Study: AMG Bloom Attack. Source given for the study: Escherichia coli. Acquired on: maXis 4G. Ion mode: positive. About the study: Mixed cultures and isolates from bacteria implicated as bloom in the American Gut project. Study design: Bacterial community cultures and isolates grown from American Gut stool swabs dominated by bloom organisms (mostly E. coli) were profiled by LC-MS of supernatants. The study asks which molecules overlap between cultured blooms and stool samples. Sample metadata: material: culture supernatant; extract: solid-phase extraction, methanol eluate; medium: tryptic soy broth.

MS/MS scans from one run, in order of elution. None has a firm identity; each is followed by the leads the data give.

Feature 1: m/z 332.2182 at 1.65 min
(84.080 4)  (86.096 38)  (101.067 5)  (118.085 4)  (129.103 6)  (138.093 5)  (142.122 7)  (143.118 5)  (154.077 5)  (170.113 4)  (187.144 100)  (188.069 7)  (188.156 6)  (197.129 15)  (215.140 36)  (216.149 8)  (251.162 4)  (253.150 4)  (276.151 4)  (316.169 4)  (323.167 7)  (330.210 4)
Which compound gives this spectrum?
Ion C15H30N3O5+, likely [M+H]+ of C15H29N3O5; structure open. (p = 0.89).
Assigned peaks: 84.080 C5H10N+; 86.096 C5H12N+; 118.085 C5H12NO2+; 129.103 C6H13N2O+; 142.122 C8H16NO+; 143.118 C7H15N2O+; 187.144 C9H19N2O2+; 197.129 C10H17N2O2+; 215.140 C10H19N2O3+; 216.149 C13H18N3+

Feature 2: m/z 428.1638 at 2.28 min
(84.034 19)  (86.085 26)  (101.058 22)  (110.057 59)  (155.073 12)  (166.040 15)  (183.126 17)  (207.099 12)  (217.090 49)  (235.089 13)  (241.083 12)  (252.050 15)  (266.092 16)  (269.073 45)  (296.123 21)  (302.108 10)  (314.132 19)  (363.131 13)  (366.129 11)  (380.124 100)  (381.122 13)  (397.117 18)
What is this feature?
Precursor loses CH5N to 397.117, C5H8O4 to 296.123. No confident formula. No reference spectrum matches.

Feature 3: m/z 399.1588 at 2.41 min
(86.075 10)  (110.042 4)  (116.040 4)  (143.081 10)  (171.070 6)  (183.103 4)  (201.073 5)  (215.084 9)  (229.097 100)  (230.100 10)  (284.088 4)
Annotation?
Formula candidates: C18H27N2O6S+, score 0.10. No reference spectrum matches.
